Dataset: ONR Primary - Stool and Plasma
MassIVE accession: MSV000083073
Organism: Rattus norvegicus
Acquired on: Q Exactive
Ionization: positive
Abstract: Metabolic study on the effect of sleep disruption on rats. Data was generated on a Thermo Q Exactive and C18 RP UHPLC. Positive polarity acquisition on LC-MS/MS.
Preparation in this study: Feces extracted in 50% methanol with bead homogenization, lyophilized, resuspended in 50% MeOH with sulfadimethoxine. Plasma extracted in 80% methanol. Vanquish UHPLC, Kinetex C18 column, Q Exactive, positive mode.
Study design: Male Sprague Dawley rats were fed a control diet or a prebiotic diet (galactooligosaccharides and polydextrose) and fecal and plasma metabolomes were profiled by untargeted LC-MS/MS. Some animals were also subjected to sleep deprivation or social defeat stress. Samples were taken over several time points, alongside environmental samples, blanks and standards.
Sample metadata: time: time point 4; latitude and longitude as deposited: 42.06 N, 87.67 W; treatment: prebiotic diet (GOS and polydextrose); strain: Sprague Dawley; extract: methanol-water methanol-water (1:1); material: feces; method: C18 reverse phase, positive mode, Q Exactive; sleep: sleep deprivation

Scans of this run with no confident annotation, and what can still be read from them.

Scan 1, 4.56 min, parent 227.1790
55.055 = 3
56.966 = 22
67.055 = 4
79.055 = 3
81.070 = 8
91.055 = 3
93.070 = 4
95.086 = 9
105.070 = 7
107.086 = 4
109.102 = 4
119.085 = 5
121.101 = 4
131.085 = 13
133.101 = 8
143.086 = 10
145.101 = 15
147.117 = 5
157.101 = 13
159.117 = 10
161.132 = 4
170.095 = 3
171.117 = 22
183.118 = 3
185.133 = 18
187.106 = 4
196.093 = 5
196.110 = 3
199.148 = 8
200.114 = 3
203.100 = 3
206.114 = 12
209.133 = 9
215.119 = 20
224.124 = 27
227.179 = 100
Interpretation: Neutral losses: C2H4 to 199.148, C3H6 to 185.133, C4H8 to 171.117, C5H8 to 159.117. Fragment formulas: 185.133 C14H17+, 171.117 C13H15+. Tentative composition C17H23+.

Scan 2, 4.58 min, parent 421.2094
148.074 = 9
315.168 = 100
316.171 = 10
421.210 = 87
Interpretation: Fragments: 315.168 C16H24N2NaO3+, 148.074 C7H11NNaO+. Ion C23H30N2NaO4+, likely [M+Na]+ of C23H30N2O4; structure open.

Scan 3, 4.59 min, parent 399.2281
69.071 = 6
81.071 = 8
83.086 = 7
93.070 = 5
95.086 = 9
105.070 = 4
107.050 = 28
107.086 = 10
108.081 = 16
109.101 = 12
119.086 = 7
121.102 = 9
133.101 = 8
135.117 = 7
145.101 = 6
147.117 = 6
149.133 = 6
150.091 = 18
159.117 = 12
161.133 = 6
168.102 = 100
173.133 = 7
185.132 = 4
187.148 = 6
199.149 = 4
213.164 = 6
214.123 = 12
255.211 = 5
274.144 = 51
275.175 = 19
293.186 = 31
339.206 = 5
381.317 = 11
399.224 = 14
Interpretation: Ion C23H31N2O4+, likely [M+H]+ of C23H30N2O4; structure open.

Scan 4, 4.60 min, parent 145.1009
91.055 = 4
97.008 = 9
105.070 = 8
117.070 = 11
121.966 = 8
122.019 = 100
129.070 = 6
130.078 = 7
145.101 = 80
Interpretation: Neutral losses: C2H4 to 117.070. Fragment formulas: 117.070 C9H9+, 105.070 C8H9+. Ion formula C11H13+; adduct and structure open. Much of the strong signal is not assigned to this ion.

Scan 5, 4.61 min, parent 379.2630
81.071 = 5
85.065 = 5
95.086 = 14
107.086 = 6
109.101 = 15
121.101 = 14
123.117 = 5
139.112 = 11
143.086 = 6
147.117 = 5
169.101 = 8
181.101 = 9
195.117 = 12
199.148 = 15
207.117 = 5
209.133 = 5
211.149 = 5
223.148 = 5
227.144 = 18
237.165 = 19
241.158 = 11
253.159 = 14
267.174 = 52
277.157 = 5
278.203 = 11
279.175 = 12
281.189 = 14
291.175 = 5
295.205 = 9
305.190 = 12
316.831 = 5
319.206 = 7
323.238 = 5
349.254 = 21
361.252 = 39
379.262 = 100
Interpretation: Neutral losses: CH2O to 349.254. Low-mass fragments fit 169.101 C13H13+, 139.112 C9H15O+, 121.101 C9H13+, 109.101 C8H13+, 95.086 C7H11+. Formula: undetermined. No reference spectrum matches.

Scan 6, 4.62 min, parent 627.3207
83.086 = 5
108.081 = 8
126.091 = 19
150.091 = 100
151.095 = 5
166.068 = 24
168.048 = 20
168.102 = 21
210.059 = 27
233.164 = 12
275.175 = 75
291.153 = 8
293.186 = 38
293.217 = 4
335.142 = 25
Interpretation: Tentative composition C33H47N4O6S+.

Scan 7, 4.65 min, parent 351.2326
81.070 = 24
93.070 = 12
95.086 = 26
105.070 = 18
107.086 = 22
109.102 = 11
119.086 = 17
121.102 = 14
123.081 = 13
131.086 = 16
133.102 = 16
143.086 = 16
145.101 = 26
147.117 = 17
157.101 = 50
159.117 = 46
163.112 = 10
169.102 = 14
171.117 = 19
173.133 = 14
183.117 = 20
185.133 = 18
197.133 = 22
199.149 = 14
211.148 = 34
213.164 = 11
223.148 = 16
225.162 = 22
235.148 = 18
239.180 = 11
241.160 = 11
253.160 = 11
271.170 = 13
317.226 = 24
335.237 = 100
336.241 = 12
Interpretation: Tentative composition C24H31O2+. May be an in-source fragment.

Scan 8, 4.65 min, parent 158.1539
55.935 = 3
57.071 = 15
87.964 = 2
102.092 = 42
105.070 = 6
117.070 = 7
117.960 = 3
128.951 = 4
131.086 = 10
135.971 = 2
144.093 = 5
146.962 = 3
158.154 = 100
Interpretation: Neutral losses: C4H8 to 102.092. Ion C9H20NO+, likely [M+H]+ of C9H19NO; structure open. This scan alone may not settle the call.

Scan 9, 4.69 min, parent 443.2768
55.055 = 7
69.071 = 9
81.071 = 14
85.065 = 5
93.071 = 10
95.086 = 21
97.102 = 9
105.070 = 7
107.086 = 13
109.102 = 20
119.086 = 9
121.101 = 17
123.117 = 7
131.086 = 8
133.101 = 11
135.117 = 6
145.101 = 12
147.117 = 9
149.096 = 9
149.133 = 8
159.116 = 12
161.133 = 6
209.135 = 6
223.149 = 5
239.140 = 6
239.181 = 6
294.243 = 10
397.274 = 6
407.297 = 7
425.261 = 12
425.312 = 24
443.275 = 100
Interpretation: Low-mass fragments fit 121.101 C9H13+, 109.102 C8H13+, 107.086 C8H11+, 95.086 C7H11+, 81.071 C6H9+. Formula: undetermined. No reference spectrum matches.

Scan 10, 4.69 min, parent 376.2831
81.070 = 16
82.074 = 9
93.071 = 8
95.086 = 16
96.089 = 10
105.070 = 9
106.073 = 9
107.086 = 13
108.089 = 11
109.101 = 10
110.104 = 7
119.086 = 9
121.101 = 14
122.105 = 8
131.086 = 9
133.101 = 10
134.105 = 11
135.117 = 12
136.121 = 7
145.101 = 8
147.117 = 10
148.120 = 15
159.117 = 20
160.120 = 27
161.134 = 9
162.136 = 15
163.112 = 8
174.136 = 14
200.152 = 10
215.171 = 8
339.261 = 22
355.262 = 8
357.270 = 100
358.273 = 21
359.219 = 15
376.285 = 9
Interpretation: Fragments: 159.117 C12H15+, 81.070 C6H9+. Tentative composition C23H38NO3+.

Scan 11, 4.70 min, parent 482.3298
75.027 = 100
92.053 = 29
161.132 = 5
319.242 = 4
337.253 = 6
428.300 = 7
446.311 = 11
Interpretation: Neutral losses: 2 H2O to 446.311. Tentatively CSCCNC(=O)CCC(C)C1CCC2C3C(O)C(O)C4CC(O)CCC4(C)C3CCC12C (C27H47NO4S, [M+H]+). Class: Steroids and steroid derivatives.
Candidates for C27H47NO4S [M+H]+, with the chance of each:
- 57% CSCCNC(=O)CCC(C)C1CCC2C3C(O)C(O)C4CC(O)CCC4(C)C3CCC12C
- 17% CSCCNC(=O)CCC(C)C1CCC2C3C(O)CC4CC(O)CCC4(C)C3CC(O)C12C
- 26% none of these

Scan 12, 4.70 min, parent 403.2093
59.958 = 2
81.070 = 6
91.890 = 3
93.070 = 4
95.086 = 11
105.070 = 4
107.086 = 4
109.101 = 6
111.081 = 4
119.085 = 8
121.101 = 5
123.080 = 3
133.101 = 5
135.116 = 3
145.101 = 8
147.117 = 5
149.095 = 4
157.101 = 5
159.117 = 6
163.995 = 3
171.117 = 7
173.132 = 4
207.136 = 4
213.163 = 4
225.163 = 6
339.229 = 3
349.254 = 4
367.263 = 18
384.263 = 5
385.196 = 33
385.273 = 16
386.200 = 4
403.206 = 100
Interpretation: Low-mass fragments fit 171.117 C13H15+, 145.101 C11H13+, 119.085 C9H11+, 109.101 C8H13+, 95.086 C7H11+. Formula: undetermined. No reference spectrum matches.

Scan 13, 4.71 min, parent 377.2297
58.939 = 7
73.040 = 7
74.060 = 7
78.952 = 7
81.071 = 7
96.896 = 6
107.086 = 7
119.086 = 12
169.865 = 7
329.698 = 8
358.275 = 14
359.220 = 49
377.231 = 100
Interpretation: Neutral losses: H2O to 359.220. Main product ions: 359.220 C20H32NaO4+, 119.086 C9H11+, 107.086 C8H11+, 81.071 C6H9+. Ion C20H34NaO5+, likely [M+Na]+ of C20H34O5; structure open.
Candidates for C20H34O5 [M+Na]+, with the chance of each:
- 9% alprostadil, CCCCCC(O)C=CC1C(O)CC(=O)C1CCCCCCC(=O)O
- 6% 13,14-dihydro-15-keto Prostaglandin E1, CCCCCC(=O)CCC1C(O)CC(=O)C1CCCCCCC(=O)O
- 3% CCCCCC(O)C=CC1C(O)CC(=O)C1CC=CCCCC(O)O
- 82% none of these

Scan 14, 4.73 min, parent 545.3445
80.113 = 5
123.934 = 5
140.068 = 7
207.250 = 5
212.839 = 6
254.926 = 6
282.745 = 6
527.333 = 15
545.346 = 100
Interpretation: Tentative composition C30H50NaO7+.

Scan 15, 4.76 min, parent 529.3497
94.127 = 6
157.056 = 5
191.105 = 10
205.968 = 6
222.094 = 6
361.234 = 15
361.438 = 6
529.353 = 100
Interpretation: Tentative composition C30H50NaO6+. This scan alone may not settle the call.
